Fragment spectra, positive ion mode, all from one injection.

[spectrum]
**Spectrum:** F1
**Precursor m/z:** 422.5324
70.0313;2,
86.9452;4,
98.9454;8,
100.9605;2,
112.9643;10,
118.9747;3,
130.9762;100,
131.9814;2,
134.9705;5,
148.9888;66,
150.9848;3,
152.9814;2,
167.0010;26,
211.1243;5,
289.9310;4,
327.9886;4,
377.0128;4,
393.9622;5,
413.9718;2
Reads as inorganic or metal-containing ion. (p = 0.80). RT 111 s.

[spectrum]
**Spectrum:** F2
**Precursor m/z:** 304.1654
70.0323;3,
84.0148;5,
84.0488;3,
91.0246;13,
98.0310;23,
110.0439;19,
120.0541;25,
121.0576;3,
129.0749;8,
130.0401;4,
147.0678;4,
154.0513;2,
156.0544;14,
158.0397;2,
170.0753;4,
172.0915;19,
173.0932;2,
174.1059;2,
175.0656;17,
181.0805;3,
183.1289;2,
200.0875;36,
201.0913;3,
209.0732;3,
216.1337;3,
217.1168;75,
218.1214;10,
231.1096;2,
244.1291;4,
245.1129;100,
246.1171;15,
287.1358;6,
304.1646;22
Likely magnesium adduct ion: MgC14H29O3Cl+. (p = 0.91). RT 60 s.

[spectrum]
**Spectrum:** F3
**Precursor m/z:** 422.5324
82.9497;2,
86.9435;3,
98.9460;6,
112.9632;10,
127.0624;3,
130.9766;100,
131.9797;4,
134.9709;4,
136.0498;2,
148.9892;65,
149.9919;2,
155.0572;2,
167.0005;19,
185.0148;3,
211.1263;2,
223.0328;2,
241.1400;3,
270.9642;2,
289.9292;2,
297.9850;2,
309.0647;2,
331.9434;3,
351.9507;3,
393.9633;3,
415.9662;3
Reads as inorganic or metal-containing ion. (p = 0.80). RT 40 s.

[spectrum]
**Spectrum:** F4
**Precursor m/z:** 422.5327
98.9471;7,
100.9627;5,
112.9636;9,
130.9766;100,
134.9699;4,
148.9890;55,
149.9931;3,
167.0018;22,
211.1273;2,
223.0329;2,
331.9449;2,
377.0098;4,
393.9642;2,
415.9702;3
Reads as inorganic or metal-containing ion. (p = 0.80). RT 3 s.

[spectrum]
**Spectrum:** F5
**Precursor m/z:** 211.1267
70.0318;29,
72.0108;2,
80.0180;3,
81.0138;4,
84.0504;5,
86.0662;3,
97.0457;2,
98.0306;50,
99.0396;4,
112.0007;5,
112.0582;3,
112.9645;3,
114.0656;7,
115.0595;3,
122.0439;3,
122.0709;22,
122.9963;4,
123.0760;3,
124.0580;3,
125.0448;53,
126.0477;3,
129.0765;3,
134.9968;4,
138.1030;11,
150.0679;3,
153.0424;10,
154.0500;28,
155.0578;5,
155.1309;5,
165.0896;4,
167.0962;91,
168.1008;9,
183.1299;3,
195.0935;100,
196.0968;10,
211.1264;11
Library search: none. No formula scored well. Fragments with one fitting formula: 114.0656 C4H8N3O+. RT 18 s.

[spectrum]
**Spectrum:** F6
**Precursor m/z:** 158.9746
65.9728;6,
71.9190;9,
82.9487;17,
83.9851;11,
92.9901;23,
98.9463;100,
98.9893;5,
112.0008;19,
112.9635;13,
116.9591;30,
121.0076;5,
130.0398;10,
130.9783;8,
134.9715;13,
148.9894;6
Reads as inorganic or metal-containing ion. (p = 0.80). RT 127 s.

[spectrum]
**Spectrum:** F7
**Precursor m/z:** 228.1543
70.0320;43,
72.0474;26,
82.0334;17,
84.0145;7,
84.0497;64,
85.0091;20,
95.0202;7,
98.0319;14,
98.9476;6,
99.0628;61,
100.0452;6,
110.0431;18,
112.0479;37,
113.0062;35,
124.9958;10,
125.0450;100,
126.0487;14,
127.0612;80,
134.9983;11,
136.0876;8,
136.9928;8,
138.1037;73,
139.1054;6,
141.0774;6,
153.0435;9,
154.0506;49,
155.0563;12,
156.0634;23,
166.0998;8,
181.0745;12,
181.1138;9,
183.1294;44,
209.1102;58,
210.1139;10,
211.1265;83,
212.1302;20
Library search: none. No formula scored well. Neutral losses: NH3 to 211.1265. RT 24 s.

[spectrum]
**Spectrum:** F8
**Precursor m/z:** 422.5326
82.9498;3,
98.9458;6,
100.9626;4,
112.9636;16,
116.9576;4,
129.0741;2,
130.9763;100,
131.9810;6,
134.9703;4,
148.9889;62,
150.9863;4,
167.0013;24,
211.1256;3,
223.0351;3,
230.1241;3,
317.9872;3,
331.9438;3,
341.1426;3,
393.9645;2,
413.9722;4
Reads as inorganic or metal-containing ion. (p = 0.80). RT 79 s.

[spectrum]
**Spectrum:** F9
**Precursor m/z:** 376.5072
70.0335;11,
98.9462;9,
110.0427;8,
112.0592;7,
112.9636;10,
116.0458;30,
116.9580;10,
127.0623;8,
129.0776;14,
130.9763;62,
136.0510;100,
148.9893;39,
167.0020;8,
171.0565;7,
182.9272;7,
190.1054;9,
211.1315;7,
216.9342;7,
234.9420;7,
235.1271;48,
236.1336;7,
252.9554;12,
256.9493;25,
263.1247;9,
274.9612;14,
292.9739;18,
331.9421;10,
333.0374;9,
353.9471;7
Reads as inorganic or metal-containing ion. A better scan would help confirm this. (p = 0.78). RT 110 s.

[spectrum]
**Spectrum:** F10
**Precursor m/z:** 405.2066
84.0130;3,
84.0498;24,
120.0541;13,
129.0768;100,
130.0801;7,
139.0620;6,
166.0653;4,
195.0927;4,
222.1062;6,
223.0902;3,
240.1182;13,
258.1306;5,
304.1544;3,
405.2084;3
Likely magnesium adduct ion: MgC14H34N2O8Na+. (p = 0.58). RT 134 s.

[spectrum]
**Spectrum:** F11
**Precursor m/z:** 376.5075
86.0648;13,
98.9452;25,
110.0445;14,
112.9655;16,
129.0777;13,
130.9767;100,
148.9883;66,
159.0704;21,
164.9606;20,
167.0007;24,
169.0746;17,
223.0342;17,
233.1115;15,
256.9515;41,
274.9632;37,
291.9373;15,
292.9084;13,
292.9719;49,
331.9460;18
Reads as inorganic or metal-containing ion. (p = 0.80). RT 80 s.

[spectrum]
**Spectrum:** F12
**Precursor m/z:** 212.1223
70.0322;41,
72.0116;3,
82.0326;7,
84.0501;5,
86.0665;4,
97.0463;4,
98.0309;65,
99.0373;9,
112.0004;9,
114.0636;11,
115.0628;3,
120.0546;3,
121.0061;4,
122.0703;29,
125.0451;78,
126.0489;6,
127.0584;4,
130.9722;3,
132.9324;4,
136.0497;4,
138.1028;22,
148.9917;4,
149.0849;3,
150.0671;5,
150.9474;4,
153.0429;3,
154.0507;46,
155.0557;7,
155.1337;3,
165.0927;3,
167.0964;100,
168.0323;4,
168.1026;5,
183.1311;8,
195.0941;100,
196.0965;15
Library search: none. No formula scored well. Neutral losses: NH3 to 195.0941. Fragments with one fitting formula: 138.1028 C7H12N3+. RT 19 s.

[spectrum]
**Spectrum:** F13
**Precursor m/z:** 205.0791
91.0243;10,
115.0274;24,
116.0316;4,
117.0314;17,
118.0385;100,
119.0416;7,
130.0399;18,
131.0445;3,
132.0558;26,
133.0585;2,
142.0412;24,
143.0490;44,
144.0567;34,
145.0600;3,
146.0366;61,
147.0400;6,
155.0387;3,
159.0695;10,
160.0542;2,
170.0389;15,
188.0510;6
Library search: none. No formula scored well. RT 51 s.

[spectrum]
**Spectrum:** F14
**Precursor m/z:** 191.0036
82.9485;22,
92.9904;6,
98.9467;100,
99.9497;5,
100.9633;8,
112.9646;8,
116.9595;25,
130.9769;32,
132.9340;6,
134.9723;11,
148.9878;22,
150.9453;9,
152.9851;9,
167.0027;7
Reads as inorganic or metal-containing ion. (p = 0.80). RT 9 s.

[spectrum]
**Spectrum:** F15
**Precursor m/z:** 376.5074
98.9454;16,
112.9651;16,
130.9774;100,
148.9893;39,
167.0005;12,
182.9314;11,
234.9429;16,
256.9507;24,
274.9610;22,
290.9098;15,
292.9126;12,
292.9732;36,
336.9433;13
Reads as inorganic or metal-containing ion. (p = 0.80). RT 8 s.

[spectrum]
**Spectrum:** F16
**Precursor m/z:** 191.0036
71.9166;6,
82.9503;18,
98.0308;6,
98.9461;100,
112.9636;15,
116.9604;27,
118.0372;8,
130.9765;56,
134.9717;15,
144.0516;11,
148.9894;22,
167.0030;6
Reads as inorganic or metal-containing ion. (p = 0.80). RT 56 s.

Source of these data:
Source given for the study: Skin microbe isolates
MS platform: impact HD
This injection: material: culture extract of skin isolate; extract: SPE HLB, 100% MeOH elution; setting: human skin isolate; medium: TSB
Study: Human Skin Microbiome Isolates
Tags: Microorganisms, Human skin, Skin isolates, Skin microbiome
